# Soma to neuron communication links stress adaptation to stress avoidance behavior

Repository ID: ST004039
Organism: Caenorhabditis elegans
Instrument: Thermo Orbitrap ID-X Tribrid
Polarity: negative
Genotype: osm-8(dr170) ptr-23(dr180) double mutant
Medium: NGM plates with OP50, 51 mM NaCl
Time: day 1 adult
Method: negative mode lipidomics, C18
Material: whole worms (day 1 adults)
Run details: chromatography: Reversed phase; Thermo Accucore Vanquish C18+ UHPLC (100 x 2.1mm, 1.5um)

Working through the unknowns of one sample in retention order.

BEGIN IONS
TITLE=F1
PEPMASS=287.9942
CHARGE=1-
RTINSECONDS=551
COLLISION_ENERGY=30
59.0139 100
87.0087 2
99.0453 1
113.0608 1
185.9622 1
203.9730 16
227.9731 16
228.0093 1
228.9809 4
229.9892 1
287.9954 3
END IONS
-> Losses from the precursor: C2H4O2 to 227.9731. Ranked ion formulas (unconfirmed): C8H8N3O5P2- (score 0.69, explains 92%); C6H11NO8PS- (score 0.19, explains 92%). If right, neutral C8H9N3O5P2, [M-H]-. If C8H8N3O5P2-: main product ions: 227.9731 C6H4N3O3P2-, 203.9730 C4H4N3O3P2-, 59.0139 C2H3O2-.

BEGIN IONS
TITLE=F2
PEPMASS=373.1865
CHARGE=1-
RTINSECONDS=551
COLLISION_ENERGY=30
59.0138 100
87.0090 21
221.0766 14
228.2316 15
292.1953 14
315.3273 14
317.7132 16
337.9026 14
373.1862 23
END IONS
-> Ion formula probably C18H29O8-. Confidence 0.68.
Annotated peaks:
- 373.1862 = C18H29O8- precursor
- 87.0090 = C3H3O3-
- 59.0138 = C2H3O2-

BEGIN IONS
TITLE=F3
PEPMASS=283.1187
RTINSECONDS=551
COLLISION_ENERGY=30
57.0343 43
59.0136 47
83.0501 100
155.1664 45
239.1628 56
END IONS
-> Ion formula probably C14H19O6-. This scan alone may not settle the call. Confidence 0.83. The spectrum may be mixed.
Possible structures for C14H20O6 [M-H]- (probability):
- Citrinoviric acid, CC=CCCC(=O)CCC1(C)OC(C)(C(=O)O)OC1=O (19%)
- something else (81%)
Annotated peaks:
- 83.0501 = C5H7O-
- 59.0136 = C2H3O2-
- 57.0343 = C3H5O-

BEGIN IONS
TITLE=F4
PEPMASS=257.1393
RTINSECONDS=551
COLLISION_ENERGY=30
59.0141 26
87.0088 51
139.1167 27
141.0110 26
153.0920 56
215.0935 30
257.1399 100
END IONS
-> The ion is C13H21O5-. This scan alone may not settle the call. Confidence 0.97. The spectrum may be mixed.
Annotated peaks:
- 257.1399 = C13H21O5- precursor
- 215.0935 = C10H15O5- (C3H6 lost)
- 153.0920 = C9H13O2-
- 87.0088 = C3H3O3-
- 59.0141 = C2H3O2-

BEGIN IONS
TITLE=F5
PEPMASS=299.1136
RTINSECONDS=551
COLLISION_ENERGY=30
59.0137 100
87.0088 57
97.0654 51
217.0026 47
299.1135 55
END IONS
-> Ion formula probably C14H19O7-. This scan alone may not settle the call. Confidence 0.88. The spectrum may be mixed.
Annotated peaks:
- 299.1135 = C14H19O7- precursor
- 97.0654 = C6H9O-
- 87.0088 = C3H3O3-
- 59.0137 = C2H3O2-

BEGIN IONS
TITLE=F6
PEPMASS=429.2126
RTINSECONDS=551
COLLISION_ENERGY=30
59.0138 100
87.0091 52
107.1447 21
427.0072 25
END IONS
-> Ion formula probably C21H33O9-. Confidence 0.68. The spectrum may be mixed.
Annotated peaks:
- 87.0091 = C3H3O3-
- 59.0138 = C2H3O2-

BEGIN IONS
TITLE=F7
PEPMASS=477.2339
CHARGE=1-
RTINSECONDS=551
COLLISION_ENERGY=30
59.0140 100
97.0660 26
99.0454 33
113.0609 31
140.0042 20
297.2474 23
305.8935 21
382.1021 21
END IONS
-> Ion formula probably C22H37O11-. Confidence 0.62.
Annotated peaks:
- 113.0609 = C6H9O2-
- 99.0454 = C5H7O2-
- 97.0660 = C6H9O-
- 59.0140 = C2H3O2-

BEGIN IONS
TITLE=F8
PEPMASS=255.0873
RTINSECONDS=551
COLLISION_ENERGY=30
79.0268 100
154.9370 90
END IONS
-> Ion formula probably C12H15O6-. This scan alone may not settle the call. The spectrum may be mixed.

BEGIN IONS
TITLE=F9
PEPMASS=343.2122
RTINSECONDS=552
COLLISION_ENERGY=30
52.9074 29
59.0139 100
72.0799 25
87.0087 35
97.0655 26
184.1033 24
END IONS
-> The ion is C18H31O6-. This scan alone may not settle the call. Confidence 0.98. The spectrum may be mixed.
Annotated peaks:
- 97.0655 = C6H9O-
- 87.0087 = C3H3O3-
- 59.0139 = C2H3O2-

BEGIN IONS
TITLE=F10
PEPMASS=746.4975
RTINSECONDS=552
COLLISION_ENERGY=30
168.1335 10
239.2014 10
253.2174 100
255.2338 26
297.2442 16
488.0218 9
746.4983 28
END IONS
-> Ion C39H73NO10P-, likely [M-H]- of C39H74NO10P; structure open. Confidence 0.74.
Annotated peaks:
- 746.4983 = C39H73NO10P- precursor
- 297.2442 = C18H33O3-
- 255.2338 = C16H31O2-
- 253.2174 = C16H29O2-
- 239.2014 = C15H27O2-

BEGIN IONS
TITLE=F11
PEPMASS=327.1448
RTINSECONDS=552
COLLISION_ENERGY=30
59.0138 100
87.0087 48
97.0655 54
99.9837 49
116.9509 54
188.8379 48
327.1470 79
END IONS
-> Ion formula probably C16H23O7-. Confidence 0.53. The spectrum may be mixed.
Annotated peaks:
- 327.1470 = C16H23O7- precursor
- 97.0655 = C6H9O-
- 87.0087 = C3H3O3-
- 59.0138 = C2H3O2-

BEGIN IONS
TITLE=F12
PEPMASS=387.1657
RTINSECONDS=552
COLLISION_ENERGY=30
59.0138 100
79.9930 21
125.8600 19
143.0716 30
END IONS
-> Ion formula probably C18H27O9-. Confidence 0.59. The spectrum may be mixed.
Annotated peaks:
- 143.0716 = C7H11O3-
- 59.0138 = C2H3O2-

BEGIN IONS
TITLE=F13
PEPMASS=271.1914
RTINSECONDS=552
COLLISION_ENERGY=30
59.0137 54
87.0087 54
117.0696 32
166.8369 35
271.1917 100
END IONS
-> Ion formula probably C15H27O4-. Confidence 0.90. The spectrum may be mixed.
Annotated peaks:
- 271.1917 = C15H27O4- precursor
- 87.0087 = C3H3O3-
- 59.0137 = C2H3O2-

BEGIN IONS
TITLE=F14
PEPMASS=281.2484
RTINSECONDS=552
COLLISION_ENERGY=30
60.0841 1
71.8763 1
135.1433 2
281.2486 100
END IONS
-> Ion formula probably C18H33O2-. Possibly formed in the source.

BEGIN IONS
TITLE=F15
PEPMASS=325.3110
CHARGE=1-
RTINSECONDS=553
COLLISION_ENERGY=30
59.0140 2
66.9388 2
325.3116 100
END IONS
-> Ion formula probably C21H41O2-. This scan alone may not settle the call. Confidence 0.83.
Annotated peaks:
- 325.3116 = C21H41O2- precursor
- 59.0140 = C2H3O2-

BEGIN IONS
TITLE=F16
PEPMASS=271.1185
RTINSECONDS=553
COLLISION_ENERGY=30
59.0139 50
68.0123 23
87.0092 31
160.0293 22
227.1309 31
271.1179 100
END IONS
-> The ion is C13H19O6-. This scan alone may not settle the call. Confidence 0.96.
Annotated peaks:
- 271.1179 = C13H19O6- precursor
- 87.0092 = C3H3O3-
- 59.0139 = C2H3O2-
